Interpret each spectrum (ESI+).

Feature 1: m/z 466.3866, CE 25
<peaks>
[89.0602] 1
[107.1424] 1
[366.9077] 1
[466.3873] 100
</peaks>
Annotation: The ion is C26H53NNaO4+. This ion alone may not settle the call. Retention 103 s.

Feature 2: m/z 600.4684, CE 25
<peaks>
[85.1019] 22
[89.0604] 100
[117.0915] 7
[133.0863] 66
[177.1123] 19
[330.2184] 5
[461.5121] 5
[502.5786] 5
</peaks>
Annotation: Likely Polidocanol, CCCCCCCCCCCCOCCOCCOCCOCCOCCOCCOCCOCCOCCO or a close isomer (C30H62O10, [M+NH4]+). Estimated probability 0.86. Retention 103 s.
Structure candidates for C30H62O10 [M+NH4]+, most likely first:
Polidocanol, CCCCCCCCCCCCOCCOCCOCCOCCOCCOCCOCCOCCOCCO: 0.86
something else: 0.14
Fragment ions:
m/z 177.1123 C8H17O4+
m/z 133.0863 C6H13O3+
m/z 117.0915 C6H13O2+
m/z 89.0604 C4H9O2+
m/z 85.1019 C6H13+

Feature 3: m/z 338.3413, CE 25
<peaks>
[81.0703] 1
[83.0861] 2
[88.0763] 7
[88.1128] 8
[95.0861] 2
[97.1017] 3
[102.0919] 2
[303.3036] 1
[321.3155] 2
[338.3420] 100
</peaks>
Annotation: A weak lead: FA 17:1 amide of isoamylamine, C22H43NO, [M+H]+. Estimated probability 0.58. Retention 103 s.
Fragment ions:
m/z 338.3420 C22H44NO+ precursor
m/z 102.0919 C5H12NO+
m/z 97.1017 C7H13+
m/z 95.0861 C7H11+
m/z 88.1128 C5H14N+
m/z 88.0763 C4H10NO+
m/z 83.0861 C6H11+
m/z 81.0703 C6H9+

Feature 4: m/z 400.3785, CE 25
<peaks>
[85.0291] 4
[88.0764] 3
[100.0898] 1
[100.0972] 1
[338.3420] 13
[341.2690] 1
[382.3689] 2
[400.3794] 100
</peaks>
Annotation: The ion is C24H50NO3+. Retention 104 s.

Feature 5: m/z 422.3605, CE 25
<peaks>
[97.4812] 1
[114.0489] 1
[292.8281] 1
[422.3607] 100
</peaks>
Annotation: Ion formula probably C24H49NNaO3+. This ion alone may not settle the call. Retention 104 s.

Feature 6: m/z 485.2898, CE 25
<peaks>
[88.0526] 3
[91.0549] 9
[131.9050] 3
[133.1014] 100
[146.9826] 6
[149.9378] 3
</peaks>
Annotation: Likely CCCc1ccc(C2OC(C(O)CO)C3OC(c4ccc(CCC)cc4)OC(CCC)C3O2)cc1 or a close isomer (C29H40O6, [M+H]+). Estimated probability 0.72. Retention 104 s.
Structure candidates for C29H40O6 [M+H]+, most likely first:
CCCc1ccc(C2OC(C(O)CO)C3OC(c4ccc(CCC)cc4)OC(CCC)C3O2)cc1: 0.45
something else: 0.55
Fragment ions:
m/z 133.1014 C10H13+
m/z 91.0549 C7H7+

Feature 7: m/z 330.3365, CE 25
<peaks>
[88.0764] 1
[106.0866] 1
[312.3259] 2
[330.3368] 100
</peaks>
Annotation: The ion is C20H44NO2+. Retention 105 s.

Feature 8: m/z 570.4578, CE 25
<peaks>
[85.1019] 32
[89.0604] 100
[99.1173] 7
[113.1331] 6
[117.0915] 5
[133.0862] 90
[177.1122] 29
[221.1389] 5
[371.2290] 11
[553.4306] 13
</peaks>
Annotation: Likely formula C29H60O9 ([M+NH4]+, ion C29H64NO9+). Likely class: Organooxygen compounds. Estimated probability 0.97. Retention 105 s.
Structure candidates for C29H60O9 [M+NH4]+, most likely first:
CCCCCCCCCCCCCOCCOCCOCCOCCOCCOCCOCCOCCO: 0.24
CCCCCCCCCCCCOCCOCCOCCOCCOCCOCCOCCOCCOC: 0.04
CC(C)CCCCCCCCCCOCCOCCOCCOCCOCCOCCOCCOCCO: 0.03
something else: 0.69
Fragment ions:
m/z 371.2290 C16H35O9+
m/z 221.1389 C10H21O5+
m/z 177.1122 C8H17O4+
m/z 133.0862 C6H13O3+
m/z 117.0915 C6H13O2+
m/z 113.1331 C8H17+
m/z 99.1173 C7H15+
m/z 89.0604 C4H9O2+
m/z 85.1019 C6H13+

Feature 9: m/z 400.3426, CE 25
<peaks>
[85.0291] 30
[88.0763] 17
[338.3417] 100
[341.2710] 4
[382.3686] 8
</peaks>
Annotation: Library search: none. No formula scored well. By mass alone: 88.0763 C4H10NO+, 85.0291 C4H5O2+. The spectrum may be mixed. Retention 105 s.

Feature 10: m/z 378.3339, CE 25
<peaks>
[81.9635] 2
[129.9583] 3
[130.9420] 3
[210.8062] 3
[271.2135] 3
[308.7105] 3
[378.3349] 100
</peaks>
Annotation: The ion is C22H45NNaO2+. This ion alone may not settle the call. Retention 108 s.

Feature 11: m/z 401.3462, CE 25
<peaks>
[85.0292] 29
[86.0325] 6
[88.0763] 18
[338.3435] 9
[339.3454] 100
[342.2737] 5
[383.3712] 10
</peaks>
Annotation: Ion formula probably C23H46NO4+. The selected precursor is its M+1 isotope peak. The spectrum may be mixed. Retention 108 s.

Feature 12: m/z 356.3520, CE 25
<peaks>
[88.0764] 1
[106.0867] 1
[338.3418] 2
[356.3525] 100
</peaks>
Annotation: The ion is C22H46NO2+. Estimated probability 1.00. Retention 108 s.
Fragment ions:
m/z 356.3525 C22H46NO2+ precursor
m/z 106.0867 C4H12NO2+
m/z 88.0764 C4H10NO+

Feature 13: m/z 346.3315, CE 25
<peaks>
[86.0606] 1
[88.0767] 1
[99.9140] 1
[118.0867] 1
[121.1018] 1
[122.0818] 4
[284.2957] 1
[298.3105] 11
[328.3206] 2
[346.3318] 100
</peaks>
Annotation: The ion is C20H44NO3+. Retention 109 s.

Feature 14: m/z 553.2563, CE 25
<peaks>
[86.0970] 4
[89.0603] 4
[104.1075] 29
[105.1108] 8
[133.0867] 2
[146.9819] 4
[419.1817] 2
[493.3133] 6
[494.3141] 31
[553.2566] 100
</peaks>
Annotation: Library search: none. No formula scored well. By mass alone: 133.0867 C6H13O3+, 104.1075 C5H14NO+, 89.0603 C4H9O2+, 86.0970 C5H12N+. Often a marker: 104.1075 (choline); isomers are possible. Retention 109 s.

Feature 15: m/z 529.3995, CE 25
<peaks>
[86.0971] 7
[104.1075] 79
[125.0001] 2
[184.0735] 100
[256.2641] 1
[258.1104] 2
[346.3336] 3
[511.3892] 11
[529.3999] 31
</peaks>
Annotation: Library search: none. Tentative formulas, best first: C32H53N2O4+ (80% of fragment height); C25H58N2O7P+ (100% of fragment height). Top candidate: [M+H]+ of C32H52N2O4. If C32H53N2O4+: peaks explained: 104.1075 C5H14NO+, 86.0971 C5H12N+. Retention 110 s.

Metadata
Species: Homo sapiens
Acquired on: Thermo Q Exactive Orbitrap
This injection: a blank or control run
Sample metadata: method: positive ion mode; material: renal cancer cells; genotype: control shRNA (shNC); medium: DMEM with 10% fetal bovine serum; strain: RCC4; extract: methanol-chloroform lipid extraction
Dataset: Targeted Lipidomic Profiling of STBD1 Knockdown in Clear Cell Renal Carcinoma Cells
